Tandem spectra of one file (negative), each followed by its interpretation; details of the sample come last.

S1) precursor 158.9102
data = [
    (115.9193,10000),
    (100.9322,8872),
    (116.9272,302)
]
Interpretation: Likely inorganic or metal-containing ion. The spectrum may be mixed. tR 16.2 min. CE 21.5.

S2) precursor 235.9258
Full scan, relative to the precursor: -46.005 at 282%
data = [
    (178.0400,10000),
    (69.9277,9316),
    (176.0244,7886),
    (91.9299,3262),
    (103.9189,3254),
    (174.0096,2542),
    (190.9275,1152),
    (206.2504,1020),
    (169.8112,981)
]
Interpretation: Likely inorganic or metal-containing ion. This scan alone may not settle the call. tR 16.1 min. CE 21.5.

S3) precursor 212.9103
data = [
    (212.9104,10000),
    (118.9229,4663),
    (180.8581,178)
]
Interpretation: Likely inorganic or metal-containing ion. tR 16.2 min. CE 21.5.

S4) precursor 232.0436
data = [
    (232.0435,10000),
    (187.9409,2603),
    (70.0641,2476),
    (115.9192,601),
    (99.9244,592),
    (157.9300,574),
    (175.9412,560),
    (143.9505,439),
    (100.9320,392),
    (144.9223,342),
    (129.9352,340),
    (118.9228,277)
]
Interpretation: Likely inorganic or metal-containing ion. tR 16.1 min. CE 21.5.

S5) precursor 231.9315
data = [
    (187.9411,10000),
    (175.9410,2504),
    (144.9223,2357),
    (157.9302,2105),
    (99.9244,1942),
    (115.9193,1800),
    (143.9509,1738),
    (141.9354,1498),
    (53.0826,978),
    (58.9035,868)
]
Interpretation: Likely inorganic or metal-containing ion. The spectrum may be mixed. tR 16.1 min. CE 21.5.

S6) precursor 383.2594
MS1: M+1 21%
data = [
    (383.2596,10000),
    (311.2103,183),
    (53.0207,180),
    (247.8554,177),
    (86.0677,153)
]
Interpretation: Best ion formula, uncertain: C25H35O3-. This scan alone may not settle the call. tR 16.1 min. CE 21.5.

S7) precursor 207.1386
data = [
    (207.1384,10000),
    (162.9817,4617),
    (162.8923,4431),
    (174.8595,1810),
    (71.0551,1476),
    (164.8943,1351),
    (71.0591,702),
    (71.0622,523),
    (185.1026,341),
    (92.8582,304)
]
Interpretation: Likely inorganic or metal-containing ion. The spectrum may be mixed. tR 16.2 min. CE 21.5.

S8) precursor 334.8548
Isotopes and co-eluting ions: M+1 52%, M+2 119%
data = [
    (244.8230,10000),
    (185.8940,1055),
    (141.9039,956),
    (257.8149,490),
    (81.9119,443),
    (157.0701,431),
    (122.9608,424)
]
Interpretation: Likely inorganic or metal-containing ion. tR 16.2 min. CE 21.5.

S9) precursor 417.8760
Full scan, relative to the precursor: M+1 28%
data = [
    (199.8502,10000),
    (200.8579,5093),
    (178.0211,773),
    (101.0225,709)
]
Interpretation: Likely inorganic or metal-containing ion. tR 16.2 min. CE 21.5.

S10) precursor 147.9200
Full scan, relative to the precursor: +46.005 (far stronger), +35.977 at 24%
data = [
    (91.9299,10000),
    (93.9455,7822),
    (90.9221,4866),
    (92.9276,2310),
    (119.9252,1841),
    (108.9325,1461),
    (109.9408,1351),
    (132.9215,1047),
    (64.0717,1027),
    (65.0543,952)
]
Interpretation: Likely inorganic or metal-containing ion. tR 16.2 min. CE 21.5.

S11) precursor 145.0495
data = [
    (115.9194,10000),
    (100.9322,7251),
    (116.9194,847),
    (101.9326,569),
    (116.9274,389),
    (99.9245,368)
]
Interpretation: Likely inorganic or metal-containing ion. The spectrum may be mixed. tR 16.2 min. CE 21.5.

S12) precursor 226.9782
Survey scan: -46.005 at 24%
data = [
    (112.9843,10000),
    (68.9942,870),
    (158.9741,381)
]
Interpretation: Likely inorganic or metal-containing ion. This scan alone may not settle the call. tR 16.2 min. CE 21.5.

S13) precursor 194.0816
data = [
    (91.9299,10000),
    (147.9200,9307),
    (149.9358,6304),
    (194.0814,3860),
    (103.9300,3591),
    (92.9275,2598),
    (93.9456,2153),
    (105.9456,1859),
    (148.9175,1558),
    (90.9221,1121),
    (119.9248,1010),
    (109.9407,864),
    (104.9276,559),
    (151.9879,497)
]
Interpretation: Likely inorganic or metal-containing ion. The spectrum may be mixed. tR 16.2 min. CE 21.5.

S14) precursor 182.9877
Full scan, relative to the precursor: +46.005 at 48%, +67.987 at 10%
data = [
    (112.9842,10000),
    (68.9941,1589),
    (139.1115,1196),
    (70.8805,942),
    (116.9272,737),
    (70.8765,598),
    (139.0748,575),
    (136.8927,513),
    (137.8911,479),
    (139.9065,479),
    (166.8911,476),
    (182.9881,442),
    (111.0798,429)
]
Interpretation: Likely inorganic or metal-containing ion. tR 16.2 min. CE 21.5.

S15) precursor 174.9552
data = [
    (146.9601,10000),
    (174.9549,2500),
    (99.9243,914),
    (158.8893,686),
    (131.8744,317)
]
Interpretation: Likely inorganic or metal-containing ion. This scan alone may not settle the call. tR 16.2 min. CE 21.5.

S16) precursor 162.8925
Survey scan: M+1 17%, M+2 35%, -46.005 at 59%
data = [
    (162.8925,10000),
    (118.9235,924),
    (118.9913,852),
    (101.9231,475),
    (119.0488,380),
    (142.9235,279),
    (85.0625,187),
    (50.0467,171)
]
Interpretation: Likely inorganic or metal-containing ion. This scan alone may not settle the call. tR 16.2 min. CE 21.5.

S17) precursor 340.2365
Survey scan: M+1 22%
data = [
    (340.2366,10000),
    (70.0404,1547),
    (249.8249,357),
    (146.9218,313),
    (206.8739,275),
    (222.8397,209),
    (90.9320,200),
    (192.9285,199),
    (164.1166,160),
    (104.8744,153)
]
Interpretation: Ion formula C23H31O2-; adduct and structure open. The selected precursor is its M+1 isotope peak. tR 16.2 min. CE 21.5.

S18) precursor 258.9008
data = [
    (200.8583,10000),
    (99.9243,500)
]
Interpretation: Likely inorganic or metal-containing ion. This scan alone may not settle the call. tR 16.2 min. CE 21.5.

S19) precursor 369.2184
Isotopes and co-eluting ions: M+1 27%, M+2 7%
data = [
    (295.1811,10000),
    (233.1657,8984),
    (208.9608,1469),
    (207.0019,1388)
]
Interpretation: Best ion formula, uncertain: C22H29N2O3-. This scan alone may not settle the call. tR 16.2 min. CE 21.5.
Peaks:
- 295.1811 C19H23N2O-
- 233.1657 C14H21N2O-

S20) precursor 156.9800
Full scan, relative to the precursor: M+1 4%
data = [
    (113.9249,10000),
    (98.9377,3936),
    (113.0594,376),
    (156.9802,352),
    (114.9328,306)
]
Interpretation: Likely inorganic or metal-containing ion. tR 16.2 min. CE 21.5.

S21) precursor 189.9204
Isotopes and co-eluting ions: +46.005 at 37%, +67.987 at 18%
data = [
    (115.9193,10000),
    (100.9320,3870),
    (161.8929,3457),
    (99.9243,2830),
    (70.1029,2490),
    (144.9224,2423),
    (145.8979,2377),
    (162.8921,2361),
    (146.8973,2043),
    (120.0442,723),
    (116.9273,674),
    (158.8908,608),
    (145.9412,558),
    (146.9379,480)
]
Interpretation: Likely inorganic or metal-containing ion. tR 16.2 min. CE 21.5.

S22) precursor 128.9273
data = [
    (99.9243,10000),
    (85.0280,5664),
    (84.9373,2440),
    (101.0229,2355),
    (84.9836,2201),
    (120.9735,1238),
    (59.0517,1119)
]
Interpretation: Likely inorganic or metal-containing ion. This scan alone may not settle the call. The spectrum may be mixed. tR 16.1 min. CE 21.5.

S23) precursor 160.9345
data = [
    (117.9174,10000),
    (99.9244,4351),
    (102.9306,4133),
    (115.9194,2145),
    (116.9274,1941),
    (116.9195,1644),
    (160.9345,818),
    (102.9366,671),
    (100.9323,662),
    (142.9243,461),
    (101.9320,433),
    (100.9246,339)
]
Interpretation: Likely inorganic or metal-containing ion. The spectrum may be mixed. tR 16.2 min. CE 21.5.

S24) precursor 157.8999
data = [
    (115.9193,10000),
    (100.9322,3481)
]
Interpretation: Likely inorganic or metal-containing ion. tR 16.2 min. CE 21.5.

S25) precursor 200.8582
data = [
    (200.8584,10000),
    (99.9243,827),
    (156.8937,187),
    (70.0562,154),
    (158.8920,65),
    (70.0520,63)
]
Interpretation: Likely inorganic or metal-containing ion. tR 16.2 min. CE 21.5.

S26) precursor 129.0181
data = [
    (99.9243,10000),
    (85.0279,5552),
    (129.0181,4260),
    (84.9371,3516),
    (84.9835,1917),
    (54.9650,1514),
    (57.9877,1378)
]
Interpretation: Likely inorganic or metal-containing ion. The spectrum may be mixed. tR 16.1 min. CE 21.5.

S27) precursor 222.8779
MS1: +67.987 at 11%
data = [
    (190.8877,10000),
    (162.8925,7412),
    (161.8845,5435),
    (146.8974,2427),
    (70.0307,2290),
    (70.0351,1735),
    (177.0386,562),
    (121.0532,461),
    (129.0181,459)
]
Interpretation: Likely inorganic or metal-containing ion. tR 16.1 min. CE 21.5.

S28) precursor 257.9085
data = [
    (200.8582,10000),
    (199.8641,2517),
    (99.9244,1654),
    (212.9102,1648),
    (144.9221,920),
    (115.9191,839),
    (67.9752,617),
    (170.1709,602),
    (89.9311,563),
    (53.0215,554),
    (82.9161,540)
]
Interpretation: Likely inorganic or metal-containing ion. tR 16.2 min. CE 21.5.

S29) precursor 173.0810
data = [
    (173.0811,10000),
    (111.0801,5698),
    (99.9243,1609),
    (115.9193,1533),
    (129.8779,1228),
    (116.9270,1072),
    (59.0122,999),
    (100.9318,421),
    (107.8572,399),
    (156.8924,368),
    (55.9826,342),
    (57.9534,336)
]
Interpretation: Likely inorganic or metal-containing ion. This scan alone may not settle the call. tR 16.1 min. CE 21.5.

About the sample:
Source: Solanum lycopersicum
MS platform: Thermo Q Exactive Plus Orbitrap
Preparation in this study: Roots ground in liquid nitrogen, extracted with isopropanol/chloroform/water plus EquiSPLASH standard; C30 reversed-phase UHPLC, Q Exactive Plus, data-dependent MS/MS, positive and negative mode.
Treatment: control (no waterlogging)
Strain: Moneymaker
Material: roots
Method: C30 reversed phase, negative mode
Extract: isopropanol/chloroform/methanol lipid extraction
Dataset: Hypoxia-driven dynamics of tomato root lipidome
